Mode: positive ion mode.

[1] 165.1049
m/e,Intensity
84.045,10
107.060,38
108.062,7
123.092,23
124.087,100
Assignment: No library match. No confident formula. RT = 475 s

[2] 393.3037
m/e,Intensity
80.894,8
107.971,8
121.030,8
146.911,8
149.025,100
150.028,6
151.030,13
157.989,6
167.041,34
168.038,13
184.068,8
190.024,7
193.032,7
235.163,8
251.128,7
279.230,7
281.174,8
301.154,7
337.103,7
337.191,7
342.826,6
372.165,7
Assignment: Best ion formula, uncertain: C24H41O4+. This scan alone may not settle the call. Some main peaks are unassigned, so the spectrum may be mixed. RT = 492 s

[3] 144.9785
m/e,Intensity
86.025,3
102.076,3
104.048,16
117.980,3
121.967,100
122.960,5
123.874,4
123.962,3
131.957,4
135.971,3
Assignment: Likely inorganic or metal-containing ion. RT = 479 s

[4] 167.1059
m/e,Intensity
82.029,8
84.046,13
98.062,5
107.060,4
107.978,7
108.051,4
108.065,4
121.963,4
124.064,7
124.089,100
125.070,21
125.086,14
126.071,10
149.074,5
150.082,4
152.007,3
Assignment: Best ion formula, uncertain: C10H15O2+. This scan alone may not settle the call. RT = 506 s.
Possible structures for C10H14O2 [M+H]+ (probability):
2-methoxy-4-propylphenol, CCCc1ccc(O)c(OC)c1: 14%
1-(2-methoxy-1-methylcyclohexa-2,5-dien-1-yl)ethanone, COC1=CCC=CC1(C)C(C)=O: 3%
none of these: 83%

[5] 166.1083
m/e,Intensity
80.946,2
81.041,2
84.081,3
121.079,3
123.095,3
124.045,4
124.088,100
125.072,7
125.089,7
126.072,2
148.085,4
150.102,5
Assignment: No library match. No confident formula. RT = 487 s

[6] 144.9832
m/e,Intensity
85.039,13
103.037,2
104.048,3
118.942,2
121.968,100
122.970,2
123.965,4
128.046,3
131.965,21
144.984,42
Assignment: Best ion formula, uncertain: C5H2N2NaS+. This scan alone may not settle the call. Some main peaks are unassigned, so the spectrum may be mixed. RT = 505 s

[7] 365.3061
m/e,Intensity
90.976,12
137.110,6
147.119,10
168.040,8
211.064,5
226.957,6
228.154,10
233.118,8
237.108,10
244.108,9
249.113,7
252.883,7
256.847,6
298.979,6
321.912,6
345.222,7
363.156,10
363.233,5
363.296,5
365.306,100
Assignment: Best ion formula, uncertain: C21H42NaO3+. Another ion of the same compound would help confirm this. RT = 480 s

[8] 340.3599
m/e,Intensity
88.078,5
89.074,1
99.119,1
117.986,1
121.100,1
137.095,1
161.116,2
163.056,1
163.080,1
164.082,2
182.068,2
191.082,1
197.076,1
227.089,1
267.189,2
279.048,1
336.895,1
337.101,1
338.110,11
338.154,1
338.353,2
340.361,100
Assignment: Best ion formula, uncertain: C22H46NO+. This scan alone may not settle the call. RT = 509 s

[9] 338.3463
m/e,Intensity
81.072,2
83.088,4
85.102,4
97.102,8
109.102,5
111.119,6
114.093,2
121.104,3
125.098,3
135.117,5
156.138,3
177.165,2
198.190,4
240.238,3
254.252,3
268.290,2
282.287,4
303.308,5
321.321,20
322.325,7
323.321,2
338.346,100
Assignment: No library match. No confident formula. Losses from the precursor: NH3 to 321.321, H2O + NH3 to 303.308. Low-mass fragments fit 135.117 C10H15+, 109.102 C8H13+, 97.102 C7H13+, 85.102 C6H13+. RT = 496 s

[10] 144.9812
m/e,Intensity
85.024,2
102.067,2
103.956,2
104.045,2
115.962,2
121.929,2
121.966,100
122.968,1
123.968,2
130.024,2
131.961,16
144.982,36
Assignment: Likely inorganic or metal-containing ion. RT = 522 s

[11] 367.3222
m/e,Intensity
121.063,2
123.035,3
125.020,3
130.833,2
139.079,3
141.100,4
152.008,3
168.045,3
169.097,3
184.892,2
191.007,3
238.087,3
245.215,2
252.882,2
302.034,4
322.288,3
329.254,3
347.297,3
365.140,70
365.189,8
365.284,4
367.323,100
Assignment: Best ion formula, uncertain: C23H43O3+. This scan alone may not settle the call. RT = 483 s

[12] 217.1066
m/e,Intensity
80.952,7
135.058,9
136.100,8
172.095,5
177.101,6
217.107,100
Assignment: Likely inorganic or metal-containing ion. This scan alone may not settle the call. RT = 506 s

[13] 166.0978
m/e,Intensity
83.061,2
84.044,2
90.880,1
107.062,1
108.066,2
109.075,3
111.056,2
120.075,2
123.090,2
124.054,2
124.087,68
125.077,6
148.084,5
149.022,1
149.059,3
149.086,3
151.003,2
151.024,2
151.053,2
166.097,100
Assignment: Likely formula C8H11N3O ([M+H]+, ion C8H12N3O+). This scan alone may not settle the call. RT = 512 s.
Peak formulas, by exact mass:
166.097 = C8H12N3O+ (precursor)
124.087 = C6H10N3+
Possible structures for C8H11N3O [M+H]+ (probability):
N-(4,6-dimethylpyrimidin-2-yl)acetamide, CC(=O)Nc1nc(C)cc(C)n1: 11%
none of these: 89%

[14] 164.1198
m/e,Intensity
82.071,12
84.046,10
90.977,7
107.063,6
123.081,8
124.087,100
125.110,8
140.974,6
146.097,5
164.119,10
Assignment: Best ion formula, uncertain: C9H14N3+. This scan alone may not settle the call. RT = 520 s.
Peak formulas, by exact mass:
164.119 = C9H14N3+ (precursor)
124.087 = C6H10N3+

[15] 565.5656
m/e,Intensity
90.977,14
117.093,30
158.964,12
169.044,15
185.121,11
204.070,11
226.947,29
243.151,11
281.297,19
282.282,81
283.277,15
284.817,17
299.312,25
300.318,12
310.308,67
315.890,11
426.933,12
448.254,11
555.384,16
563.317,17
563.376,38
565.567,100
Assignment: Best ion formula, uncertain: C36H73N2O2+. This scan alone may not settle the call. Some main peaks are unassigned, so the spectrum may be mixed. RT = 525 s

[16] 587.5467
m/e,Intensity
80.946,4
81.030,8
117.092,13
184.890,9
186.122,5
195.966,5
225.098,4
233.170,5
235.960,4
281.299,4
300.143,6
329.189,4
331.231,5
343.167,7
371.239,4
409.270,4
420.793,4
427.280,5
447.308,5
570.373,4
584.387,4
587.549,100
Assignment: Best ion formula, uncertain: C36H72N2NaO2+. Another ion of the same compound would help confirm this. RT = 526 s

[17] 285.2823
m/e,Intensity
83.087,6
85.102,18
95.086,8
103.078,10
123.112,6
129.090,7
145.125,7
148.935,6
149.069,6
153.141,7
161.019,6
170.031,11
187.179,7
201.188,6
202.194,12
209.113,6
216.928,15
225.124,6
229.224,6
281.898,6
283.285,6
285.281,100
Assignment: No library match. No confident formula. Low-mass fragments fit 85.102 C6H13+. RT = 483 s

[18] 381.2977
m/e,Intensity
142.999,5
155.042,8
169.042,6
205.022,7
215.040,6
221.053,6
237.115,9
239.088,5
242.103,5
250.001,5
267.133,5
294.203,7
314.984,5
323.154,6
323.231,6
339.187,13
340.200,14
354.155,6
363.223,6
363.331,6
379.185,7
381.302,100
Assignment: Best ion formula, uncertain: C23H41O4+. This scan alone may not settle the call. RT = 459 s

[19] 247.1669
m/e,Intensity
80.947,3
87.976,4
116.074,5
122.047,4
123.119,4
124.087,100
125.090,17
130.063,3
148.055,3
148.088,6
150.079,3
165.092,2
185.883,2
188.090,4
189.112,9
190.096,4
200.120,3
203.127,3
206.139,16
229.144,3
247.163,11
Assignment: Ion formula C12H19N6+; adduct and structure open. This scan alone may not settle the call. RT = 520 s.
Peak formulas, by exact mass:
206.139 = C10H16N5+
148.088 = C8H10N3+
124.087 = C6H10N3+

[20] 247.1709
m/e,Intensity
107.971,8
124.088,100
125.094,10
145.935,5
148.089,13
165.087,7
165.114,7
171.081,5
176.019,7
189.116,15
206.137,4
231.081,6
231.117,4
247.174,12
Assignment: Best ion formula, uncertain: C16H23O2+. This scan alone may not settle the call. RT = 469 s

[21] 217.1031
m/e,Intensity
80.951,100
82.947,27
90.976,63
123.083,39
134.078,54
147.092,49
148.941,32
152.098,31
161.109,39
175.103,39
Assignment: Likely inorganic or metal-containing ion. This scan alone may not settle the call. RT = 505 s

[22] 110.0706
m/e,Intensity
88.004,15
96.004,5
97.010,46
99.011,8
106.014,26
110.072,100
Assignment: Likely formula C5H7N3 ([M+H]+, ion C5H8N3+). RT = 523 s

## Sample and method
Organism or sample type: Homo sapiens
Instrument: impact
Clinical group: healthy
Time: day 6
Method: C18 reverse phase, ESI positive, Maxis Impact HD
Extract: ethanol-water (9:1)
Material: feces
Study: Malawi Legume Study
